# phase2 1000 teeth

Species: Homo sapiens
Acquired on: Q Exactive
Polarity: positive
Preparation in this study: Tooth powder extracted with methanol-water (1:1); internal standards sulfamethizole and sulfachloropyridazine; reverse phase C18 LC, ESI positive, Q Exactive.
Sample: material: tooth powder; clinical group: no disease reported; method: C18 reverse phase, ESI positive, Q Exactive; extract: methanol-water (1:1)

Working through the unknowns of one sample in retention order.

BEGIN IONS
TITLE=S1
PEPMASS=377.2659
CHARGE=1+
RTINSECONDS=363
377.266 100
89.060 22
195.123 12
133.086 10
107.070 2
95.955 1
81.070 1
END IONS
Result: By mass alone: 107.070 C4H11O3+, 89.060 C4H9O2+. Commonly read as 89.060 (polyethylene glycol unit), though other structures fit. Formula candidates: C18H37N2O6+ (93% of fragment height). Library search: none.

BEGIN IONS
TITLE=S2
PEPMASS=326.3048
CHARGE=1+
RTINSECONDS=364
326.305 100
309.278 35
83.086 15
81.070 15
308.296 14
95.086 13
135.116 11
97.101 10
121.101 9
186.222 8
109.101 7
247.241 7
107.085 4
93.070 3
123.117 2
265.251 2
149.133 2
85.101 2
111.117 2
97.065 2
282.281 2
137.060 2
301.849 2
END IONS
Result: A weak lead: NAE 18:1, C20H39NO2, [M+H]+. (p = 0.53).
Annotated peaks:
- 326.305: precursor
- 309.278: C20H37O2+ loss of NH3
- 308.296: C20H38NO+ loss of H2O
- 186.222: C12H28N+
- 149.133: C11H17+
- 135.116: C10H15+
- 123.117: C9H15+
- 121.101: C9H13+
- 111.117: C8H15+
- 109.101: C8H13+
- 107.085: C8H11+
- 97.101: C7H13+
- 97.065: C6H9O+
- 95.086: C7H11+
- 93.070: C7H9+
- 85.101: C6H13+
- 83.086: C6H11+
- 81.070: C6H9+

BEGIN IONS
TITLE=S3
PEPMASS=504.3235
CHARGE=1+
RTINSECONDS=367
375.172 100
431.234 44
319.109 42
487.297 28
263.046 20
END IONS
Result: [M+NH4]+ of C29H43O4P; best candidate, uncertain: CC(C)(C)c1cc2c(c(C(C)(C)C)c1)OP(=O)(O)Oc1c(cc(C(C)(C)C)cc1C(C)(C)C)C2. (p = 0.63).
Ranked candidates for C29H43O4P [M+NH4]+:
- CC(C)(C)c1cc2c(c(C(C)(C)C)c1)OP(=O)(O)Oc1c(cc(C(C)(C)C)cc1C(C)(C)C)C2, p=63%
- something else, p=37%
Annotated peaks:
- 487.297: C29H44O4P+ loss of NH3
- 431.234: C25H36O4P+ loss of C4H11N
- 375.172: C21H28O4P+
- 319.109: C17H20O4P+
- 263.046: C13H12O4P+

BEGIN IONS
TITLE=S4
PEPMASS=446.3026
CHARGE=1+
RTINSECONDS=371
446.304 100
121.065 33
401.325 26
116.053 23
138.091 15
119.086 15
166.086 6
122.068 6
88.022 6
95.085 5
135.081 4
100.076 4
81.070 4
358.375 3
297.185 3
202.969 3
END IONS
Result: Tentative composition C28H41NNaO2+. A better scan would help confirm this. (p = 0.73).
Annotated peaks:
- 446.304: precursor
- 297.185: C20H25O2+
- 166.086: C9H12NO2+
- 138.091: C8H12NO+
- 135.081: C9H11O+
- 121.065: C8H9O+
- 119.086: C9H11+
- 100.076: C5H10NO+
- 95.085: C7H11+
- 81.070: C6H9+

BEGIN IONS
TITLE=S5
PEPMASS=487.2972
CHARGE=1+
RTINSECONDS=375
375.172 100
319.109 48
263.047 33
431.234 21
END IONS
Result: [M+H]+ of C29H43O4P; best candidate, uncertain: CC(C)(C)c1cc2c(c(C(C)(C)C)c1)OP(=O)(O)Oc1c(cc(C(C)(C)C)cc1C(C)(C)C)C2. Likely class: Organic phosphoric acids and derivatives. (p = 0.54).
Ranked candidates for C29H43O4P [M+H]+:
- CC(C)(C)c1cc2c(c(C(C)(C)C)c1)OP(=O)(O)Oc1c(cc(C(C)(C)C)cc1C(C)(C)C)C2, p=54%
- CC(C)(C)c1ccc2c(C(C)(C)C)c1Cc1c(C(C)(C)C)ccc(c1C(C)(C)C)OP(=O)(O)O2, p=4%
- COP1(=O)Oc2c(cc(C(C)(C)C)cc2C(C)(C)C)-c2cc(C(C)(C)C)cc(C(C)(C)C)c2O1, p=4%
- CC(C)(C)c1cc2c(c(C(C)(C)C)c1)Cc1c(cc(C(C)(C)C)cc1C(C)(C)C)OP(=O)(O)O2, p=4%
- something else, p=34%
Annotated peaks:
- 431.234: C25H36O4P+ loss of C4H8
- 375.172: C21H28O4P+
- 319.109: C17H20O4P+
- 263.047: C13H12O4P+

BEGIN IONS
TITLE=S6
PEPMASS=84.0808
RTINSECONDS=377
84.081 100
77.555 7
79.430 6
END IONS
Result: Tentative composition C5H10N+. A better scan would help confirm this.

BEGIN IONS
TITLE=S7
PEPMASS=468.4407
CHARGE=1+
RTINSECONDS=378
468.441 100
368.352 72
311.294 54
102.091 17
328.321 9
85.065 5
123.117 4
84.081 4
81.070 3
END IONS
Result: Likely CCCCCCCCCCCCCCCCCC(=O)OCCN1C(C)(C)CC(O)CC1(C)C or a close isomer (C29H57NO3, [M+H]+). Likely class: Fatty Acyls. (p = 0.71).
Ranked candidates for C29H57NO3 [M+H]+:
- CCCCCCCCCCCCCCCCCC(=O)OCCN1C(C)(C)CC(O)CC1(C)C, p=71%
- something else, p=29%
Annotated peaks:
- 468.441: precursor
- 368.352: C23H46NO2+
- 328.321: C20H42NO2+
- 311.294: C20H39O2+
- 123.117: C9H15+
- 102.091: C5H12NO+
- 85.065: C5H9O+
- 84.081: C5H10N+

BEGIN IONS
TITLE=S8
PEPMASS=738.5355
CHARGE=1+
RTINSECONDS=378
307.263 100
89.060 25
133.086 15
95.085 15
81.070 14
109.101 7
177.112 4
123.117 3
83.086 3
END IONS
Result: [M+NH4]+ of C38H72O12; a weak lead is CCCCCC=CCC=CCCCCCCCC(=O)OCCOCCOCCOCCOCCOCCOCCOCCOCCOCCO or something close to it. (p = 0.66).
Ranked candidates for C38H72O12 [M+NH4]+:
- CCCCCC=CCC=CCCCCCCCC(=O)OCCOCCOCCOCCOCCOCCOCCOCCOCCOCCO, p=66%
- something else, p=34%
Annotated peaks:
- 307.263: C20H35O2+
- 133.086: C6H13O3+
- 109.101: C8H13+
- 95.085: C7H11+
- 89.060: C4H9O2+
- 81.070: C6H9+

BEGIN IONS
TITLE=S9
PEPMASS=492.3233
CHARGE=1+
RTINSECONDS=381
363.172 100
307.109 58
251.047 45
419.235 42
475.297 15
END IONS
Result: [M+NH4]+ of C28H43O4P; best candidate, uncertain: bis(2,4-ditert-butylphenyl) hydrogen phosphate, CC(C)(C)c1ccc(OP(=O)(O)Oc2ccc(C(C)(C)C)cc2C(C)(C)C)c(C(C)(C)C)c1. Likely class: Organic phosphoric acids and derivatives. (p = 0.64).
Ranked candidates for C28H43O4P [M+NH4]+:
- bis(2,4-ditert-butylphenyl) hydrogen phosphate, CC(C)(C)c1ccc(OP(=O)(O)Oc2ccc(C(C)(C)C)cc2C(C)(C)C)c(C(C)(C)C)c1, p=64%
- bis(2,6-ditert-butylphenyl) hydrogen phosphate, CC(C)(C)c1cccc(C(C)(C)C)c1OP(=O)(O)Oc1c(C(C)(C)C)cccc1C(C)(C)C, p=4%
- bis(3,5-ditert-butylphenyl) hydrogen phosphate, CC(C)(C)c1cc(OP(=O)(O)Oc2cc(C(C)(C)C)cc(C(C)(C)C)c2)cc(C(C)(C)C)c1, p=3%
- something else, p=29%
Annotated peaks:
- 475.297: C28H44O4P+ loss of NH3
- 419.235: C24H36O4P+ loss of C4H11N
- 363.172: C20H28O4P+
- 307.109: C16H20O4P+
- 251.047: C12H12O4P+

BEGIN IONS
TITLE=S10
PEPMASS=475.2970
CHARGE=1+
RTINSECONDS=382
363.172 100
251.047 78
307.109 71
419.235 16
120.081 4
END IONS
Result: [M+H]+ of C28H43O4P; best candidate, uncertain: bis(2,4-ditert-butylphenyl) hydrogen phosphate, CC(C)(C)c1ccc(OP(=O)(O)Oc2ccc(C(C)(C)C)cc2C(C)(C)C)c(C(C)(C)C)c1. Likely class: Organic phosphoric acids and derivatives. (p = 0.51).
Ranked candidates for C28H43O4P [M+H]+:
- bis(2,4-ditert-butylphenyl) hydrogen phosphate, CC(C)(C)c1ccc(OP(=O)(O)Oc2ccc(C(C)(C)C)cc2C(C)(C)C)c(C(C)(C)C)c1, p=51%
- something else, p=49%
Annotated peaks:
- 419.235: C24H36O4P+ loss of C4H8
- 363.172: C20H28O4P+
- 307.109: C16H20O4P+
- 251.047: C12H12O4P+

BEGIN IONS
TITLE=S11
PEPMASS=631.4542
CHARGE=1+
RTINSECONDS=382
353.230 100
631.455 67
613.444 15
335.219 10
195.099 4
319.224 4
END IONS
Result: C36H64NaO7+; most likely C36H64O7 as [M+Na]+. No structure assigned. (p = 0.72).
Annotated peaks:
- 631.455: precursor
- 613.444: C36H62NaO6+ loss of H2O
- 353.230: C18H34NaO5+
- 335.219: C18H32NaO4+
- 195.099: C9H16NaO3+

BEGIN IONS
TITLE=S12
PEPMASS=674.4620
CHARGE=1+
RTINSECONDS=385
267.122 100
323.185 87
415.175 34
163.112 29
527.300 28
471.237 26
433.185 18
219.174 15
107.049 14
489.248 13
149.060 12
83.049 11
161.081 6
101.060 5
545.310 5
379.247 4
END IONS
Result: [M+NH4]+ of C39H60O8, probably CC(C)(C)c1cc(CCC(=O)OCC(CO)(CO)COC(=O)CCc2cc(C(C)(C)C)c(O)c(C(C)(C)C)c2)cc(C(C)(C)C)c1O. (p = 0.77).
Ranked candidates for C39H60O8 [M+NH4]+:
- CC(C)(C)c1cc(CCC(=O)OCC(CO)(CO)COC(=O)CCc2cc(C(C)(C)C)c(O)c(C(C)(C)C)c2)cc(C(C)(C)C)c1O, p=77%
- something else, p=23%
Annotated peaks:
- 545.310: C31H45O8+
- 489.248: C27H37O8+
- 433.185: C23H29O8+
- 323.185: C18H27O5+
- 267.122: C14H19O5+
- 219.174: C15H23O+ from *Cc1cc(C(C)(C)C)c(O)c(C(C)(C)C)c1
- 163.112: C11H15O+
- 161.081: C7H13O4+
- 149.060: C9H9O2+
- 107.049: C7H7O+ hydroxybenzyl
- 101.060: C5H9O2+
- 83.049: C5H7O+

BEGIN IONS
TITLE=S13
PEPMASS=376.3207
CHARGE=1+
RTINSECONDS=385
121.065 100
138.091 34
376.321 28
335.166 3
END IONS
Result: Likely N-[2-(4-hydroxyphenyl)ethyl]hexadecanamide, CCCCCCCCCCCCCCCC(=O)NCCc1ccc(O)cc1 or a close isomer (C24H41NO2, [M+H]+). Likely class: Phenols. (p = 0.85).
Ranked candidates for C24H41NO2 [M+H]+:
- N-[2-(4-hydroxyphenyl)ethyl]hexadecanamide, CCCCCCCCCCCCCCCC(=O)NCCc1ccc(O)cc1, p=49%
- something else, p=51%
Annotated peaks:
- 376.321: precursor
- 138.091: C8H12NO+
- 121.065: C8H9O+

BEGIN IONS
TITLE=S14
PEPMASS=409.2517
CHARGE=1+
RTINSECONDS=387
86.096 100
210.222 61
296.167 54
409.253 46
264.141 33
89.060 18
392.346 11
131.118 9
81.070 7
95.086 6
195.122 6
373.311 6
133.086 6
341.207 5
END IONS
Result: By mass alone: 133.086 C6H13O3+, 131.118 C6H15N2O+, 95.086 C7H11+, 89.060 C4H9O2+, 86.096 C5H12N+, 81.070 C6H9+. Commonly read as 89.060 (polyethylene glycol unit), 86.096 (leucine or isoleucine immonium), though other structures fit. Formula candidates: C22H37N2O3S+ (74% of fragment height). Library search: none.

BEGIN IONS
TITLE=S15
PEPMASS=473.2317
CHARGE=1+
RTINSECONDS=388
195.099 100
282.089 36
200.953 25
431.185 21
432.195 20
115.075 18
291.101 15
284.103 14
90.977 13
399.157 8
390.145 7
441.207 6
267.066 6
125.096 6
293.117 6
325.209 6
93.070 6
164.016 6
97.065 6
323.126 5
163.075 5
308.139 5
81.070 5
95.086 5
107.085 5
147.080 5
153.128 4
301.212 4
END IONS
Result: Neutral losses: C3H6 to 431.185. By mass alone: 125.096 C8H13O+, 115.075 C6H11O2+, 97.065 C6H9O+, 93.070 C7H9+, 81.070 C6H9+. No confident formula. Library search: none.

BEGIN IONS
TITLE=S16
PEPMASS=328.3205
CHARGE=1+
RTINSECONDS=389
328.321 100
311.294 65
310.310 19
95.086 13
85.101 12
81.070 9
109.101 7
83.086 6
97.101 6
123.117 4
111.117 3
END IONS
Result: Likely NAE 18:0, CCCCCCCCCCCCCCCCCC(=O)NCCO or a close isomer (C20H41NO2, [M+H]+). Likely class: Organonitrogen compounds. (p = 0.82).
Ranked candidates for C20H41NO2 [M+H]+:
- NAE 18:0, CCCCCCCCCCCCCCCCCC(=O)NCCO, p=82%
- something else, p=18%
Annotated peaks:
- 328.321: precursor
- 311.294: C20H39O2+ loss of NH3
- 310.310: C20H40NO+ loss of H2O
- 123.117: C9H15+
- 109.101: C8H13+
- 97.101: C7H13+
- 95.086: C7H11+
- 85.101: C6H13+
- 83.086: C6H11+
- 81.070: C6H9+

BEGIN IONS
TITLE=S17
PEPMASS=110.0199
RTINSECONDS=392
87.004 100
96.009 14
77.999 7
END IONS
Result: Reads as magnesium adduct ion (MgC2H4N3O+). (p = 0.92)

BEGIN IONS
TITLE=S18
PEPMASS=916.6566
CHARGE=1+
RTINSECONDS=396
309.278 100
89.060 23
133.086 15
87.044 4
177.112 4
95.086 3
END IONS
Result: Likely CCCCCCCCC=CCCCCCCCC(=O)OCCOCCOCCOCCOCCOCCOCCOCCOCCOCCOCCOCCOCCOCCO or a close isomer (C46H90O16, [M+NH4]+). (p = 0.75).
Ranked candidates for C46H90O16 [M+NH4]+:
- CCCCCCCCC=CCCCCCCCC(=O)OCCOCCOCCOCCOCCOCCOCCOCCOCCOCCOCCOCCOCCOCCO, p=75%
- something else, p=25%
Annotated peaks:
- 309.278: C20H37O2+
- 133.086: C6H13O3+
- 89.060: C4H9O2+
- 87.044: C4H7O2+

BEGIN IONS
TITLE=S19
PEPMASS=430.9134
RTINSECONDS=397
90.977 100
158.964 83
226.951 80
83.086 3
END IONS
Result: Reads as salt cluster ion (C6H6O12Na7+). (p = 0.84)
